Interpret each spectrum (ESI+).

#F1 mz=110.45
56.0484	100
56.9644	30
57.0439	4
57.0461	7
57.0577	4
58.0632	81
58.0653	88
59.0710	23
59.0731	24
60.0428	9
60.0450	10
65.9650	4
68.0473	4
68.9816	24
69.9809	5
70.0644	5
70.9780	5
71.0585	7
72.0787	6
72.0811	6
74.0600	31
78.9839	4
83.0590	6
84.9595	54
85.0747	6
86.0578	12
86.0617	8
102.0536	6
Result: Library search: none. Formula: undetermined. It comes off at 185 s.

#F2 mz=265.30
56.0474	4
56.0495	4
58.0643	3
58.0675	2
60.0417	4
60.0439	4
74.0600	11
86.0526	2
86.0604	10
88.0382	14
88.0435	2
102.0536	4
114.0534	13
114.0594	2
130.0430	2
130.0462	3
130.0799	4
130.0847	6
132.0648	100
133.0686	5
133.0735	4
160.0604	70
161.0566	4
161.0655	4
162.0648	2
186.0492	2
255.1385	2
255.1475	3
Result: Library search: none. Formula: undetermined. It comes off at 185 s.

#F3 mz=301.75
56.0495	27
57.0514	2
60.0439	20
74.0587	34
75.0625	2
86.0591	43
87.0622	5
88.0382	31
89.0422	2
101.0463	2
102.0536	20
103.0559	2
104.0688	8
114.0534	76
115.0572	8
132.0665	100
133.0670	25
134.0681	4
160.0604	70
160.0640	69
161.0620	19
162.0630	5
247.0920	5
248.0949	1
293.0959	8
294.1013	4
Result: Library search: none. Formula: undetermined. By mass alone: 56.0495 C3H6N+. It comes off at 185 s.

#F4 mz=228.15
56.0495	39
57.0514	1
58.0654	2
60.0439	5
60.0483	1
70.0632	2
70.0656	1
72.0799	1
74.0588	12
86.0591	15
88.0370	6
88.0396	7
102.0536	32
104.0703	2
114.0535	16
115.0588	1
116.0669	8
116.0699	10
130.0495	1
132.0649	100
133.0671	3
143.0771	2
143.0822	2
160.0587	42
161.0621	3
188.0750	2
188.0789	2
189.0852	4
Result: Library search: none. Formula: undetermined. By mass alone: 56.0495 C3H6N+. It comes off at 186 s.

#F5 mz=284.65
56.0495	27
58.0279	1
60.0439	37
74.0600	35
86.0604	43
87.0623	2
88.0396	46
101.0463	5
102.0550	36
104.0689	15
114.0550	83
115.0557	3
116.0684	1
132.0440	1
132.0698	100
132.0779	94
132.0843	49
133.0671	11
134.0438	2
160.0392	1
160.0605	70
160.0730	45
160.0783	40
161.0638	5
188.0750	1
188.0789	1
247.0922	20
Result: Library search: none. Formula: undetermined. By mass alone: 74.0600 C3H8NO+, 56.0495 C3H6N+. It comes off at 186 s.

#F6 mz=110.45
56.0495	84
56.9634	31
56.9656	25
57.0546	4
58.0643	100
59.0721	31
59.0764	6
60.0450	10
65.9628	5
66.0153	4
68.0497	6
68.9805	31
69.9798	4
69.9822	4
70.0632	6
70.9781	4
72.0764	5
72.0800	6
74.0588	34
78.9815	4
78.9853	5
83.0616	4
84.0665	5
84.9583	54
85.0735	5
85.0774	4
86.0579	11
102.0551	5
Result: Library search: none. Formula: undetermined. It comes off at 187 s.

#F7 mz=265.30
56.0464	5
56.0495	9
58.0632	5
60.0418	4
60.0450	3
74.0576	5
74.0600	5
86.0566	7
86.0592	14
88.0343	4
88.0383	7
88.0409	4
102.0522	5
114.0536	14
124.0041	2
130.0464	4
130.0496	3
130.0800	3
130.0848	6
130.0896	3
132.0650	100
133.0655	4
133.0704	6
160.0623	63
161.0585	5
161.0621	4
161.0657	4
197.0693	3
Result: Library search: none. Formula: undetermined. By mass alone: 56.0495 C3H6N+. It comes off at 187 s.

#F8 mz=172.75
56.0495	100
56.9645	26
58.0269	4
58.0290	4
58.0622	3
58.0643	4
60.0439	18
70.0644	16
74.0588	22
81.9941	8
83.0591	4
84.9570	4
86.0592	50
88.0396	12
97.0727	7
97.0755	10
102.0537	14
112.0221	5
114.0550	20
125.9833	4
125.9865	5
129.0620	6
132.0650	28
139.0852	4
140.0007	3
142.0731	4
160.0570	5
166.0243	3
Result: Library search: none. Formula: undetermined. It comes off at 188 s.

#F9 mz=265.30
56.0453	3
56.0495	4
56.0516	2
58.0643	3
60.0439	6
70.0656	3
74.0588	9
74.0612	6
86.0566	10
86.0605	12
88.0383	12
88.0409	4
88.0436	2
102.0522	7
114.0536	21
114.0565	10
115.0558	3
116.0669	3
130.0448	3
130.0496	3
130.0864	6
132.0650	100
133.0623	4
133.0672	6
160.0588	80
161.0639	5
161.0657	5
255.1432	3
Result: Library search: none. Formula: undetermined. It comes off at 188 s.

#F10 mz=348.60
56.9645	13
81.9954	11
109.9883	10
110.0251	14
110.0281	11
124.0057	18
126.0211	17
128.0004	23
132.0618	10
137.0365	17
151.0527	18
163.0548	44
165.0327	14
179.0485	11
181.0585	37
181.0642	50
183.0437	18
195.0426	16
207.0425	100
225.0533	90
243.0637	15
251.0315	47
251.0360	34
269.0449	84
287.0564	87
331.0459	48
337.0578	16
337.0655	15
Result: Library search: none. Formula: undetermined. It comes off at 188 s.

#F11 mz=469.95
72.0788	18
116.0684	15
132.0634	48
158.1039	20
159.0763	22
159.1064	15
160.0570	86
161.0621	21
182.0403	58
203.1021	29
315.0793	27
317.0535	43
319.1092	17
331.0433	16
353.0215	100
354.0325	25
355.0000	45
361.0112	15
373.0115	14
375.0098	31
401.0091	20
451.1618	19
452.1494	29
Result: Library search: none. Formula: undetermined. By mass alone: 159.0763 C6H11N2O3+. It comes off at 188 s.

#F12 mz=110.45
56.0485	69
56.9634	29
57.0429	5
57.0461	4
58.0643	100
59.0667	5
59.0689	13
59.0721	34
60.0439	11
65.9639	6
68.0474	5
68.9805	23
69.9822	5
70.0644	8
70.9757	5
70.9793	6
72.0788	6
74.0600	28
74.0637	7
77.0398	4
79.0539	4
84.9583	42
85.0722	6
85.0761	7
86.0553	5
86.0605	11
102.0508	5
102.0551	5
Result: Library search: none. Formula: undetermined. It comes off at 188 s.

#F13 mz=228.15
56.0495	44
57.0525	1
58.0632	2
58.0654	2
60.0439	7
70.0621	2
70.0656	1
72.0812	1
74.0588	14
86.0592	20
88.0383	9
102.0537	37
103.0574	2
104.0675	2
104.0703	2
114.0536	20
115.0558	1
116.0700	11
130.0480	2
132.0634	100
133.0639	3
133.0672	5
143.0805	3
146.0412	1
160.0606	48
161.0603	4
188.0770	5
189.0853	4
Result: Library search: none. Formula: undetermined. By mass alone: 56.0495 C3H6N+. It comes off at 189 s.

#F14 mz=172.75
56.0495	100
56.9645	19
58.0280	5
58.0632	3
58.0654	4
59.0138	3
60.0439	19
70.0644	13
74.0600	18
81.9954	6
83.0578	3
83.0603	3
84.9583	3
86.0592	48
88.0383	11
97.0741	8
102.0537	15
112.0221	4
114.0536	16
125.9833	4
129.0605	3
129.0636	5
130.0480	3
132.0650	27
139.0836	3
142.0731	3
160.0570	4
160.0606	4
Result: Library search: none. Formula: undetermined. It comes off at 189 s.

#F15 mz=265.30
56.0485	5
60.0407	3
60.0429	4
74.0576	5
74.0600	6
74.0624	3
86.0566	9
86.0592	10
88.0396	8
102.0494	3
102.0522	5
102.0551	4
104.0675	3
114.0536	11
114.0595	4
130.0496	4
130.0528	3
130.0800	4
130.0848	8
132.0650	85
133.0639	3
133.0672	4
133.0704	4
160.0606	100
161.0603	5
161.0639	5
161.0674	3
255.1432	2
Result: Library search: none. Formula: undetermined. It comes off at 189 s.

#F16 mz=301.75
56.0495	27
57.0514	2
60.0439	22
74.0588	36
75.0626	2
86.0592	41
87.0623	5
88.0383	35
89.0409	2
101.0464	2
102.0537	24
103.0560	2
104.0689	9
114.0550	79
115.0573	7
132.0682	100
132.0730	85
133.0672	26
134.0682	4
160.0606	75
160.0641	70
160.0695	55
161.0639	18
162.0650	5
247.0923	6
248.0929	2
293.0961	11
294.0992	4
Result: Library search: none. Formula: undetermined. By mass alone: 56.0495 C3H6N+. It comes off at 189 s.

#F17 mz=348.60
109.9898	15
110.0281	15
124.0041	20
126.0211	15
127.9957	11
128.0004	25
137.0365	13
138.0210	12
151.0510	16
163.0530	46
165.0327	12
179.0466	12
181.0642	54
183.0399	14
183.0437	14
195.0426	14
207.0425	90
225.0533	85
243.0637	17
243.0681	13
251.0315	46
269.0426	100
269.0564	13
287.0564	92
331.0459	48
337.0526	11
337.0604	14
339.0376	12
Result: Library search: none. Formula: undetermined. It comes off at 189 s.

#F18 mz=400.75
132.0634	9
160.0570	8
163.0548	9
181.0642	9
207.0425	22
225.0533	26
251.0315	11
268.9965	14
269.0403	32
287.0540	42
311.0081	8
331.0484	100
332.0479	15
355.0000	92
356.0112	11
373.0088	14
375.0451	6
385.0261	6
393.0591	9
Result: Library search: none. Formula: undetermined. By mass alone: 163.0548 C13H7+. It comes off at 190 s.

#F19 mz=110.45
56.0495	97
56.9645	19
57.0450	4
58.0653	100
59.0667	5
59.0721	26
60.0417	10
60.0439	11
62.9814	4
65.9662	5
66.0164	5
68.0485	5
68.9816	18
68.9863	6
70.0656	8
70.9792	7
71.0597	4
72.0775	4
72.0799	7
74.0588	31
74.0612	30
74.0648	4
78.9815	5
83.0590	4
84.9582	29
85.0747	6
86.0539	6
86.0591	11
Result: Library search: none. Formula: undetermined. It comes off at 190 s.

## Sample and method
Species named by the depositors: Water
Study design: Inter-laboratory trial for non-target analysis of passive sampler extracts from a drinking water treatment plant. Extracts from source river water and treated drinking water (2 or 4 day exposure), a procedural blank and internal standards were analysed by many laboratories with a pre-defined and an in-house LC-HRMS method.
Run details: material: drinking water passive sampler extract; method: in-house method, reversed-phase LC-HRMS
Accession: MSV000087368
